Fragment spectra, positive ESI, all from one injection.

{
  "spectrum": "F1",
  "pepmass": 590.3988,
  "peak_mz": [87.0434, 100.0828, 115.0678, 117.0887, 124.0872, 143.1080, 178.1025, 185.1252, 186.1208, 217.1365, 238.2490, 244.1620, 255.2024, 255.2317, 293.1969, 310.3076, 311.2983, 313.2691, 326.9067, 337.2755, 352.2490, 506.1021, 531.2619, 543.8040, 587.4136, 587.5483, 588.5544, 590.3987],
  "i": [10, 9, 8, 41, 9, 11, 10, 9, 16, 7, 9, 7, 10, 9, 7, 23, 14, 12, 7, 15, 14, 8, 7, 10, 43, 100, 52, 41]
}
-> Small ions: 87.0434 C4H7O2+. No formula scored well. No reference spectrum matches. Retention time: 9.1 min.

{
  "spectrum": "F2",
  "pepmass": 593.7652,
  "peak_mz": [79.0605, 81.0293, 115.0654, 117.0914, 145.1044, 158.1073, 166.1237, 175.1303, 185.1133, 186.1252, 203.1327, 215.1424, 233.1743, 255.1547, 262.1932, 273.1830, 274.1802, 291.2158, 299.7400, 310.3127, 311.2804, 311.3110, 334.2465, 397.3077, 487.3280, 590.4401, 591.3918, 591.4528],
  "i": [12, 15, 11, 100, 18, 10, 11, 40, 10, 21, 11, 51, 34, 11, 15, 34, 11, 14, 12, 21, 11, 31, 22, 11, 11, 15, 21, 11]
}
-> Small ions: 117.0914 C6H13O2+. No formula scored well. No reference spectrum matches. Retention time: 9.3 min.

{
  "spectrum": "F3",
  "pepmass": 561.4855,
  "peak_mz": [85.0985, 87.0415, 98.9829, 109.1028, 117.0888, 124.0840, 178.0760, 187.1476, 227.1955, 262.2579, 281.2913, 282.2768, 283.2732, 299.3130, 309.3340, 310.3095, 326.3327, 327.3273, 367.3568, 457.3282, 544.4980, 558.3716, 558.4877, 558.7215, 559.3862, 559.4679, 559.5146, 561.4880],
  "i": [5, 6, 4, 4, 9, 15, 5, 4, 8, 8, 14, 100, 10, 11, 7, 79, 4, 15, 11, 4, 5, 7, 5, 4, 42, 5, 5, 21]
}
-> Tentative composition C36H65O4+. This scan alone may not settle the call. Some main peaks are unassigned, so the spectrum may be mixed. Retention time: 9.2 min.

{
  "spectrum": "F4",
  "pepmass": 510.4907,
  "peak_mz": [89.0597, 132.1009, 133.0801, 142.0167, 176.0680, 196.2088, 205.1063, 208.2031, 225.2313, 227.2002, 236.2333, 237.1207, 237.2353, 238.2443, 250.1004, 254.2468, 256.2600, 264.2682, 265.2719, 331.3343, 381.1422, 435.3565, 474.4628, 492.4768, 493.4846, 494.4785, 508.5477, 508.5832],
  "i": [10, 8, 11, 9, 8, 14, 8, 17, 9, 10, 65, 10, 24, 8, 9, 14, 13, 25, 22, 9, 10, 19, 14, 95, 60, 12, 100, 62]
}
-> Composition C32H64NO3+; not identified further. This scan alone may not settle the call. Some main peaks are unassigned, so the spectrum may be mixed. Retention time: 9.3 min.

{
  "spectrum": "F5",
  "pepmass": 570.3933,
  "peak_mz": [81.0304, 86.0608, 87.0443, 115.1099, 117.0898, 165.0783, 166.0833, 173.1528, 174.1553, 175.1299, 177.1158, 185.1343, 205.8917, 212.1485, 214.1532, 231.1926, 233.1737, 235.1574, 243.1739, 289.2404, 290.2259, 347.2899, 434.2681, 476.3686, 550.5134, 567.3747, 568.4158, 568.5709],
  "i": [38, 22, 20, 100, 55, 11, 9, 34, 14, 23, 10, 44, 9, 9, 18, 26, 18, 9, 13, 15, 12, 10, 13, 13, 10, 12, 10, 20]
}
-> Small ions: 87.0443 C4H7O2+, 86.0608 C4H8NO+. No formula scored well. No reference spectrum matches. Retention time: 8.5 min.

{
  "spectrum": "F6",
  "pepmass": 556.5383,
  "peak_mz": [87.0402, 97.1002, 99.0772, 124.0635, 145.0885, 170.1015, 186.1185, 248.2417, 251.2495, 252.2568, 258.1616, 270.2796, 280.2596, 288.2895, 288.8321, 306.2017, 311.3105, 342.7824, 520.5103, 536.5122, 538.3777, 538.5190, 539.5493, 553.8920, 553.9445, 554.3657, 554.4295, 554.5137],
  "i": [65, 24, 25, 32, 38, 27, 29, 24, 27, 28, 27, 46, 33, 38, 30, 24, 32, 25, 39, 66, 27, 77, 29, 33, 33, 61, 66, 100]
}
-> Small ions: 97.1002 C7H13+. No formula scored well. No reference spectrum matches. Retention time: 9.3 min.

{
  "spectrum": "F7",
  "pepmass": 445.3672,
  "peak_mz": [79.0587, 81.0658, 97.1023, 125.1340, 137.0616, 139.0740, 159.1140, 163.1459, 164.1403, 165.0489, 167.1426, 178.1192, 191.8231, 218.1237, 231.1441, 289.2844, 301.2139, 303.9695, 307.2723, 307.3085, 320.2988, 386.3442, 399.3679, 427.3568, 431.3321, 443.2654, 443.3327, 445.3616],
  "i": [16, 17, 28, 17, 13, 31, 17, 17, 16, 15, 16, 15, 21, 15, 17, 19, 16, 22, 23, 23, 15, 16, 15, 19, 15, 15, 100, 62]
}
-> Tentative composition C29H49O3+. Retention time: 9.0 min.

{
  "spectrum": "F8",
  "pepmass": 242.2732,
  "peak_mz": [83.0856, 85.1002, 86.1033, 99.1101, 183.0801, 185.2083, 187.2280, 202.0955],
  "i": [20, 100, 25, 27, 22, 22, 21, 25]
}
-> No formula scored well. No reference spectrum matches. Retention time: 9.4 min.

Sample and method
Organism: Homo sapiens
Acquired on: maXis impact HD
Sample: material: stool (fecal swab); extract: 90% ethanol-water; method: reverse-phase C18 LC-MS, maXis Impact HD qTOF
Data set: American Gut Phase 1 - Metabolomics
Keywords: human, stool, fecal, metabolome
Repository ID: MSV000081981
